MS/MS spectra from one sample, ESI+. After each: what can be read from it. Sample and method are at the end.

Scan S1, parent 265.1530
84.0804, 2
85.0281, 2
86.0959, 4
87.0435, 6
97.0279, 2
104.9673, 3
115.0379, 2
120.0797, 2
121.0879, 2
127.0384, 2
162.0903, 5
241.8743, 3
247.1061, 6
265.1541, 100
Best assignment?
Tentative composition C14H21N2O3+. Elutes at 1.0 min.
Structure candidates for C14H20N2O3 [M+H]+, most likely first: Propacetamol, CCN(CC)CC(=O)Oc1ccc(NC(C)=O)cc1 0.10; none of these 0.90
Annotated peaks: 265.1541: C14H21N2O3+ (precursor); 162.0903: C10H12NO+; 127.0384: C6H7O3+; 121.0879: C8H11N+•; 120.0797: C8H10N+; 115.0379: C5H7O3+; 97.0279: C5H5O2+; 87.0435: C4H7O2+; 86.0959: C5H12N+; 85.0281: C4H5O2+; 84.0804: C5H10N+

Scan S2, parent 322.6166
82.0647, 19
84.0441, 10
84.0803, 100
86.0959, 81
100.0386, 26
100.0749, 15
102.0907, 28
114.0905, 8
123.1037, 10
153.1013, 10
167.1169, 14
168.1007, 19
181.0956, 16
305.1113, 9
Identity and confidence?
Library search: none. No formula scored well. Fragments with one fitting formula: 114.0905 C6H12NO+, 102.0907 C5H12NO+, 100.0749 C5H10NO+, 100.0386 C4H6NO2+, 86.0959 C5H12N+, 84.0803 C5H10N+, 84.0441 C4H6NO+, 82.0647 C5H8N+. Possible markers: 86.0959 (leucine or isoleucine immonium), 84.0803 (lysine or pipecolate immonium). Elutes at 1.5 min.

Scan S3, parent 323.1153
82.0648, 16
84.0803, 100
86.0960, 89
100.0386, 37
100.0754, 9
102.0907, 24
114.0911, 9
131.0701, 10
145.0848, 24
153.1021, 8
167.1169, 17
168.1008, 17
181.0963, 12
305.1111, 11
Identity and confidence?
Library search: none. Candidate ion formulas, none certain: C14H19N4O3S+ (79% of fragment height). Fragments with one fitting formula: 168.1008 C9H14NO2+, 167.1169 C9H15N2O+, 145.0848 C7H13O3+, 114.0911 C6H12NO+, 102.0907 C5H12NO+, 100.0754 C5H10NO+, 100.0386 C4H6NO2+, 86.0960 C5H12N+, 84.0803 C5H10N+, 82.0648 C5H8N+. Possible markers: 86.0960 (leucine or isoleucine immonium), 84.0803 (lysine or pipecolate immonium). Elutes at 1.5 min.

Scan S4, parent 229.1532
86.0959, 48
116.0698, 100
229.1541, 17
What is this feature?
Tentatively H-Ile-Pro-OH, CCC(C)C(N)C(=O)N1CCCC1C(=O)O or a related isomer (C11H20N2O3, [M+H]+). Elutes at 1.5 min.
Structure candidates for C11H20N2O3 [M+H]+, most likely first: H-Ile-Pro-OH, CCC(C)C(N)C(=O)N1CCCC1C(=O)O 0.18; Leucylproline, CC(C)CC(N)C(=O)N1CCCC1C(=O)O 0.14; none of these 0.68
Annotated peaks: 229.1541: C11H21N2O3+ (precursor); 116.0698: C5H10NO2+; 86.0959: C5H12N+

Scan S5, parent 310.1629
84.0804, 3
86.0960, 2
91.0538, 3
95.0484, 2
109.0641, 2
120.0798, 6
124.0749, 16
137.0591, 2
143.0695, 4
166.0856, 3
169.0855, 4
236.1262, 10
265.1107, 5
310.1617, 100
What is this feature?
Tentative composition C16H24NO5+. Elutes at 1.6 min.
Annotated peaks: 310.1617: C16H24NO5+ (precursor); 236.1262: C13H18NO3+; 169.0855: C9H13O3+; 166.0856: C9H12NO2+; 143.0695: C7H11O3+; 137.0591: C8H9O2+; 124.0749: C7H10NO+; 120.0798: C8H10N+; 109.0641: C7H9O+; 95.0484: C6H7O+; 91.0538: C7H7+; 86.0960: C5H12N+; 84.0804: C5H10N+

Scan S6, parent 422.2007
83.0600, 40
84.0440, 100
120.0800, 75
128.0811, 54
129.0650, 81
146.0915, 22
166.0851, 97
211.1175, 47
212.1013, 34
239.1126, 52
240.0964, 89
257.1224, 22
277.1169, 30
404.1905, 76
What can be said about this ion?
Likely Gln-Gln-Phe, NC(=O)CCC(N)C(=O)NC(CCC(N)=O)C(=O)NC(Cc1ccccc1)C(=O)O or a close isomer (C19H27N5O6, [M+H]+). Elutes at 2.0 min.
Structure candidates for C19H27N5O6 [M+H]+, most likely first: Gln-Gln-Phe, NC(=O)CCC(N)C(=O)NC(CCC(N)=O)C(=O)NC(Cc1ccccc1)C(=O)O 0.72; none of these 0.28
Annotated peaks: 404.1905: C19H26N5O5+; 277.1169: C14H17N2O4+; 257.1224: C10H17N4O4+; 240.0964: C10H14N3O4+; 239.1126: C10H15N4O3+; 212.1013: C9H14N3O3+; 211.1175: C9H15N4O2+; 166.0851: C9H12NO2+; 146.0915: C5H12N3O2+; 129.0650: C5H9N2O2+; 128.0811: C5H10N3O+; 120.0800: C8H10N+; 84.0440: C4H6NO+; 83.0600: C4H7N2+

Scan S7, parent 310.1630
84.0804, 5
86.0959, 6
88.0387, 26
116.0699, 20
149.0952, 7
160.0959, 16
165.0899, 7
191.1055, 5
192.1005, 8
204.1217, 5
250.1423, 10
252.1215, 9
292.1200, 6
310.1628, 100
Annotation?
Tentative composition C16H24NO5+. Elutes at 2.5 min.
Annotated peaks: 310.1628: C16H24NO5+ (precursor); 252.1215: C13H18NO4+; 250.1423: C14H20NO3+; 204.1217: C9H18NO4+; 192.1005: C11H14NO2+; 191.1055: C12H15O2+; 165.0899: C10H13O2+; 160.0959: C7H14NO3+; 149.0952: C10H13O+; 116.0699: C5H10NO2+; 88.0387: C3H6NO2+; 86.0959: C5H12N+; 84.0804: C5H10N+

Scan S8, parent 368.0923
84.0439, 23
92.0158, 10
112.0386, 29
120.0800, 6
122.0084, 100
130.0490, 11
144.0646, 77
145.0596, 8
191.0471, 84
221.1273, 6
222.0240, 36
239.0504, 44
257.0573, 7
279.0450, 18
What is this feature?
Ion C12H22N3O6S2+, likely [M+H]+ of C12H21N3O6S2; structure open. Elutes at 2.5 min.
Annotated peaks: 279.0450: C9H15N2O4S2+; 257.0573: C10H13N2O4S+; 239.0504: C7H15N2O3S2+; 222.0240: C7H12NO3S2+; 191.0471: C6H11N2O3S+; 145.0596: C5H9N2O3+; 144.0646: C6H10NO3+; 130.0490: C5H8NO3+; 120.0800: C8H10N+; 112.0386: C5H6NO2+; 92.0158: C2H6NOS+; 84.0439: C4H6NO+

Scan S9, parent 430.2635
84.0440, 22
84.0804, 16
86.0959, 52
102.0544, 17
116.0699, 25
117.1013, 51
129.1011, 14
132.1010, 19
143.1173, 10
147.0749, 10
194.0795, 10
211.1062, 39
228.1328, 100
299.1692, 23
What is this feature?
Tentative composition C19H36N5O6+. Elutes at 2.6 min.
Annotated peaks: 299.1692: C13H23N4O4+; 228.1328: C10H18N3O3+; 211.1062: C10H15N2O3+; 194.0795: C10H12NO3+; 147.0749: C5H11N2O3+; 143.1173: C7H15N2O+; 132.1010: C6H14NO2+; 129.1011: C6H13N2O+; 117.1013: C5H13N2O+; 116.0699: C5H10NO2+; 102.0544: C4H8NO2+; 86.0959: C5H12N+; 84.0804: C5H10N+; 84.0440: C4H6NO+

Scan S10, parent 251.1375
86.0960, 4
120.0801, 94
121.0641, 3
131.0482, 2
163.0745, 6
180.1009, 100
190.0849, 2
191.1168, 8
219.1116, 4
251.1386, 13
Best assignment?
Tentatively COC(=O)C(Cc1ccccc1)NC(=O)C(C)N or a related isomer (C13H18N2O3, [M+H]+). Likely class: Carboxylic acids and derivatives. Elutes at 3.0 min.
Structure candidates for C13H18N2O3 [M+H]+, most likely first: COC(=O)C(Cc1ccccc1)NC(=O)C(C)N 0.64; none of these 0.36
Annotated peaks: 251.1386: C13H19N2O3+ (precursor); 191.1168: C11H15N2O+; 180.1009: C10H14NO2+; 163.0745: C10H11O2+; 120.0801: C8H10N+; 86.0960: C5H12N+

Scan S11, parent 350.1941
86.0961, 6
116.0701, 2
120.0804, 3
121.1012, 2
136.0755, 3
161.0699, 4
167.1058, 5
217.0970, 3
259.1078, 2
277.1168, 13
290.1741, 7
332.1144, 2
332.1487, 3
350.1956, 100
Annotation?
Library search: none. No formula scored well. Mass differences fit C2H4O2 to 290.1741. Fragments with one fitting formula: 167.1058 C10H15O2+, 120.0804 C8H10N+, 116.0701 C5H10NO2+, 86.0961 C5H12N+. Possible markers: 120.0804 (phenylalanine immonium), 86.0961 (leucine or isoleucine immonium). Elutes at 3.0 min.

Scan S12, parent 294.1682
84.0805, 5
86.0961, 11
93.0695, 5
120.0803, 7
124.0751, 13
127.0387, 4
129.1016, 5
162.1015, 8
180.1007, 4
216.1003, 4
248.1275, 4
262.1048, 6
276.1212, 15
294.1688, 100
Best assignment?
Tentative composition C16H24NO4+. Elutes at 3.0 min.
Annotated peaks: 294.1688: C16H24NO4+ (precursor); 248.1275: C14H18NO3+; 216.1003: C13H14NO2+; 180.1007: C10H14NO2+; 127.0387: C6H7O3+; 124.0751: C7H10NO+; 120.0803: C8H10N+; 93.0695: C7H9+; 86.0961: C5H12N+; 84.0805: C5H10N+

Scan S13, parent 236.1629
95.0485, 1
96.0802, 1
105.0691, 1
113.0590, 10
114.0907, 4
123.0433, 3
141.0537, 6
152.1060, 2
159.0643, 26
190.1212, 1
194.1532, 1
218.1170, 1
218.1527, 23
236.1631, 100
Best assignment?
Composition C14H22NO2+; not identified further. Elutes at 3.1 min.
Annotated peaks: 236.1631: C14H22NO2+ (precursor); 218.1527: C14H20NO+; 194.1532: C12H20NO+; 190.1212: C12H16NO+; 152.1060: C9H14NO+; 123.0433: C7H7O2+; 114.0907: C6H12NO+; 113.0590: C6H9O2+; 105.0691: C8H9+; 96.0802: C6H10N+; 95.0485: C6H7O+

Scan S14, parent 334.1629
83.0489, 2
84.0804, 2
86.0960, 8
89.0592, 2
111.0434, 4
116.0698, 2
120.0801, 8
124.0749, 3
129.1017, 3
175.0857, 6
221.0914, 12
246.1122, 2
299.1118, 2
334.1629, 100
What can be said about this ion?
Ion C18H24NO5+, likely [M+H]+ of C18H23NO5; structure open. Elutes at 3.1 min.
Structure candidates, most likely first: Seneciphylline, C=C1CC(=CC)C(=O)OC2CCN3CC=C(COC(=O)C1(C)O)C23 as [M+H]+ 0.25; Retrorsine, CC=C1CC(C)C(O)(CO)C(=O)OCC2=CCN3CCC(OC1=O)C23 as [M+H-H2O]+ 0.04; none of these 0.71
Annotated peaks: 334.1629: C18H24NO5+ (precursor); 124.0749: C7H10NO+; 120.0801: C8H10N+; 116.0698: C5H10NO2+; 111.0434: C6H7O2+; 86.0960: C5H12N+; 84.0804: C5H10N+; 83.0489: C5H7O+

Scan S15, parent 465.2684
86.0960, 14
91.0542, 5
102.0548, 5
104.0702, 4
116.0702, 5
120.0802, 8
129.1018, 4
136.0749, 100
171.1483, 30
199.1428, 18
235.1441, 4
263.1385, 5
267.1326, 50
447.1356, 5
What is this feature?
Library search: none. No formula scored well. Fragments with one fitting formula: 171.1483 C9H19N2O+, 136.0749 C8H10NO+, 120.0802 C8H10N+, 116.0702 C5H10NO2+, 86.0960 C5H12N+. Possible markers: 136.0749 (tyrosine immonium). Elutes at 3.3 min.

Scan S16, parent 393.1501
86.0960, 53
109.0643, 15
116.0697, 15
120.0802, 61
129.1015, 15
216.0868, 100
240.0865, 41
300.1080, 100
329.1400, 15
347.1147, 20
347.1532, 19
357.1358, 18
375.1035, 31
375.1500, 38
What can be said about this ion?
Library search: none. No formula scored well. Fragments with one fitting formula: 129.1015 C6H13N2O+, 120.0802 C8H10N+, 116.0697 C5H10NO2+, 109.0643 C7H9O+, 86.0960 C5H12N+. Possible markers: 120.0802 (phenylalanine immonium), 86.0960 (leucine or isoleucine immonium). Elutes at 3.3 min.

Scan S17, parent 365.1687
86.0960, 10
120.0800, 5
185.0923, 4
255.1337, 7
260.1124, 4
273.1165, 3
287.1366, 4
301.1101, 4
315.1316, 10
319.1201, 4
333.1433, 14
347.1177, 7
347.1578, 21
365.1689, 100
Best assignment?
Ion C18H25N2O6+, likely [M+H]+ of C18H24N2O6; structure open. Elutes at 3.4 min.
Annotated peaks: 365.1689: C18H25N2O6+ (precursor); 347.1578: C18H23N2O5+; 333.1433: C17H21N2O5+; 315.1316: C17H19N2O4+; 287.1366: C16H19N2O3+; 120.0800: C8H10N+; 86.0960: C5H12N+

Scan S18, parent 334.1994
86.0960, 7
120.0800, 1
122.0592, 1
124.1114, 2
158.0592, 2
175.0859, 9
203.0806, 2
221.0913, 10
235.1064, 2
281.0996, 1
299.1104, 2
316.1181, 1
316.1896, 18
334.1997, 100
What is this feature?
Ion C19H28NO4+, likely [M+H]+ of C19H27NO4; structure open. Elutes at 3.6 min.
Structure candidates for C19H27NO4 [M+H]+, most likely first: Drotebanol, COc1ccc2c(c1OC)C13CCN(C)C(C2)C1(O)CCC(O)C3 0.46; none of these 0.54
Annotated peaks: 334.1997: C19H28NO4+ (precursor); 316.1896: C19H26NO3+; 158.0592: C10H8NO+; 124.1114: C8H14N+; 122.0592: C7H8NO+; 120.0800: C8H10N+; 86.0960: C5H12N+

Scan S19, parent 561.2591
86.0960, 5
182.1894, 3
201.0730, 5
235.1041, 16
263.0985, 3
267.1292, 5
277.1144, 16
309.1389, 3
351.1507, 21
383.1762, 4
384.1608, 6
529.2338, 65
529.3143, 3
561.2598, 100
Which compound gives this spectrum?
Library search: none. Candidate ion formulas, none certain: C29H41N2O7S+ (86% of fragment height). Mass differences fit CH4O to 529.2338. Fragments with one fitting formula: 86.0960 C5H12N+. Elutes at 3.7 min.

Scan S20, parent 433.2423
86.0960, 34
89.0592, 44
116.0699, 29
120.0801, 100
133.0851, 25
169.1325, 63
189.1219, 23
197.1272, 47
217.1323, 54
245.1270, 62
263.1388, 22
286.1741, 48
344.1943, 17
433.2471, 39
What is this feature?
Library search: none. No formula scored well. Fragments with one fitting formula: 169.1325 C9H17N2O+, 133.0851 C6H13O3+, 120.0801 C8H10N+, 116.0699 C5H10NO2+, 89.0592 C4H9O2+, 86.0960 C5H12N+. Possible markers: 133.0851 (polyethylene glycol unit), 120.0801 (phenylalanine immonium), 89.0592 (polyethylene glycol unit). Elutes at 3.8 min.

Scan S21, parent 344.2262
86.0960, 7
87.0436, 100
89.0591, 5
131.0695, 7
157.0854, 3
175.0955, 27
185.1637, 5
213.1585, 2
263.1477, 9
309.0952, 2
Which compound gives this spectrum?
Tentatively heptaethylene glycol, OCCOCCOCCOCCOCCOCCOCCO or a related isomer (C14H30O8, [M+NH4]+). Elutes at 3.8 min.
Structure candidates for C14H30O8 [M+NH4]+, most likely first: heptaethylene glycol, OCCOCCOCCOCCOCCOCCOCCO 0.34; none of these 0.66
Annotated peaks: 263.1477: C12H23O6+; 175.0955: C8H15O4+; 131.0695: C6H11O3+; 89.0591: C4H9O2+; 87.0436: C4H7O2+

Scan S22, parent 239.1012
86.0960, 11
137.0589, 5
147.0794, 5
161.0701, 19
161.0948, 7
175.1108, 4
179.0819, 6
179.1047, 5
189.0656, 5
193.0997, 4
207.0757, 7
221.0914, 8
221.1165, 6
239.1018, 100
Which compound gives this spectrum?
Ion C11H15N2O4+, likely [M+H]+ of C11H14N2O4; structure open. Elutes at 4.0 min.
Structure candidates for C11H14N2O4 [M+H]+, most likely first: 3-[5-(3-methoxy-3-oxopropyl)pyrazin-2-yl]propanoic acid, COC(=O)CCc1cnc(CCC(=O)O)cn1 0.27; none of these 0.73
Annotated peaks: 239.1018: C11H15N2O4+ (precursor); 221.0914: C11H13N2O3+; 207.0757: C10H11N2O3+; 189.0656: C10H9N2O2+; 161.0701: C9H9N2O+; 147.0794: C10H11O+; 137.0589: C8H9O2+; 86.0960: C5H12N+

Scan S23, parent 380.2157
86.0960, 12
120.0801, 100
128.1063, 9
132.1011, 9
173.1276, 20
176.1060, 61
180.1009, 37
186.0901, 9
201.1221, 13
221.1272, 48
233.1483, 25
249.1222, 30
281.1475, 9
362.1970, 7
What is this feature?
Tentatively Phe-Leu-Thr, CC(C)CC(NC(=O)C(N)Cc1ccccc1)C(=O)NC(C(=O)O)C(C)O or a related isomer (C19H29N3O5, [M+H]+). Elutes at 4.1 min.
Annotated peaks: 281.1475: C14H21N2O4+; 249.1222: C13H17N2O3+; 233.1483: C10H21N2O4+; 221.1272: C12H17N2O2+; 201.1221: C9H17N2O3+; 186.0901: C12H12NO+; 180.1009: C10H14NO2+; 176.1060: C11H14NO+; 173.1276: C8H17N2O2+; 132.1011: C6H14NO2+; 128.1063: C7H14NO+; 120.0801: C8H10N+; 86.0960: C5H12N+

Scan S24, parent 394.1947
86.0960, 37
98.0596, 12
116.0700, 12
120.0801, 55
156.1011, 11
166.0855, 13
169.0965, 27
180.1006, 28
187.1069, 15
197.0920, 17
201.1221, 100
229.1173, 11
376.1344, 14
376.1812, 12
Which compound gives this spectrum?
Tentatively Asp-Leu-Phe, CC(C)CC(NC(=O)C(N)CC(=O)O)C(=O)NC(Cc1ccccc1)C(=O)O or a related isomer (C19H27N3O6, [M+H]+). Elutes at 4.1 min.
Structure candidates for C19H27N3O6 [M+H]+, most likely first: Asp-Leu-Phe, CC(C)CC(NC(=O)C(N)CC(=O)O)C(=O)NC(Cc1ccccc1)C(=O)O 0.29; Leu-Asp-Phe, CC(C)CC(N)C(=O)NC(CC(=O)O)C(=O)NC(Cc1ccccc1)C(=O)O 0.19; Asp-Ile-Phe, CCC(C)C(NC(=O)C(N)CC(=O)O)C(=O)NC(Cc1ccccc1)C(=O)O 0.07; Ile-Asp-Phe, CCC(C)C(N)C(=O)NC(CC(=O)O)C(=O)NC(Cc1ccccc1)C(=O)O 0.04; none of these 0.41
Annotated peaks: 229.1173: C10H17N2O4+; 201.1221: C9H17N2O3+; 187.1069: C8H15N2O3+; 180.1006: C10H14NO2+; 169.0965: C8H13N2O2+; 166.0855: C9H12NO2+; 156.1011: C8H14NO2+; 120.0801: C8H10N+; 116.0700: C5H10NO2+; 98.0596: C5H8NO+; 86.0960: C5H12N+

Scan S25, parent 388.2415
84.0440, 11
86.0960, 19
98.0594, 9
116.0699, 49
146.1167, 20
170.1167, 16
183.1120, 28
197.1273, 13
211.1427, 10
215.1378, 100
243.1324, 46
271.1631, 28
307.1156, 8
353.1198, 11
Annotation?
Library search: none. Candidate ion formulas, none certain: C18H34N3O6+ (80% of fragment height). Fragments with one fitting formula: 170.1167 C9H16NO2+, 146.1167 C7H16NO2+, 116.0699 C5H10NO2+, 98.0594 C5H8NO+, 86.0960 C5H12N+, 84.0440 C4H6NO+. Possible markers: 86.0960 (leucine or isoleucine immonium). Elutes at 4.3 min.

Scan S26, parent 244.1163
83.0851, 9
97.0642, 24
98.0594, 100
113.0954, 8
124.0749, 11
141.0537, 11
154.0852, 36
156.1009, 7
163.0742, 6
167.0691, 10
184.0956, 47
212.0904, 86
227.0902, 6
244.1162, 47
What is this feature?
Composition C11H18NO5+; not identified further. This scan alone may not settle the call. Elutes at 4.5 min.
Structure candidates for C11H17NO5 [M+H]+, most likely first: 2-(hex-2-enoylamino)pentanedioic acid, CCCC=CC(=O)NC(CCC(=O)O)C(=O)O (in silico) 0.10; CC(C)C(NC(=O)CC=CCC(=O)O)C(=O)O (in silico) 0.03; none of these 0.87
Annotated peaks: 244.1162: C11H18NO5+ (precursor); 227.0902: C11H15O5+; 212.0904: C10H14NO4+; 184.0956: C9H14NO3+; 167.0691: C9H11O3+; 163.0742: C10H11O2+; 156.1009: C8H14NO2+; 154.0852: C8H12NO2+; 141.0537: C7H9O3+; 124.0749: C7H10NO+; 113.0954: C7H13O+; 98.0594: C5H8NO+; 97.0642: C6H9O+; 83.0851: C6H11+

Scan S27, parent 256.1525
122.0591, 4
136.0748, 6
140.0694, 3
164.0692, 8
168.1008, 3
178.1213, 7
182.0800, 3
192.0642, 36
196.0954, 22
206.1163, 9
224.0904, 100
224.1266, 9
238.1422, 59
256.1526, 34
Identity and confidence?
Tentative composition C13H22NO4+. This ion alone may not settle the call. Some main peaks are unassigned, so the spectrum may be mixed. Elutes at 4.5 min.

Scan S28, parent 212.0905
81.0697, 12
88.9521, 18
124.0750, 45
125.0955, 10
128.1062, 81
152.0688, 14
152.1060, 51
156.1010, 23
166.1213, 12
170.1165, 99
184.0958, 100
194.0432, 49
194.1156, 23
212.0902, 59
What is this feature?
Tentative composition C10H14NO4+. Elutes at 4.5 min.
Annotated peaks: 212.0902: C10H14NO4+ (precursor); 184.0958: C9H14NO3+; 156.1010: C8H14NO2+; 152.0688: C8H10NO2+; 128.1062: C7H14NO+; 125.0955: C8H13O+; 124.0750: C7H10NO+; 81.0697: C6H9+

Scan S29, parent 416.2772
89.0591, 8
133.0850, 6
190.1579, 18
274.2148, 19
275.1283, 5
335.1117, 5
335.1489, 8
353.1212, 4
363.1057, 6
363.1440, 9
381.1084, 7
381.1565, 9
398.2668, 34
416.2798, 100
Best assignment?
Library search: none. No formula scored well. Mass differences fit H2O to 398.2668. Fragments with one fitting formula: 133.0850 C6H13O3+, 89.0591 C4H9O2+. Possible markers: 133.0850 (polyethylene glycol unit), 89.0591 (polyethylene glycol unit). Elutes at 4.8 min.

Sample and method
Source given for the study: environmental samples
MS platform: Q Exactive
Run details: setting: BEAST 2018 mesocosm experiment; bloom: 3; material: seawater dissolved organic matter; extract: PPL solid-phase extraction
Data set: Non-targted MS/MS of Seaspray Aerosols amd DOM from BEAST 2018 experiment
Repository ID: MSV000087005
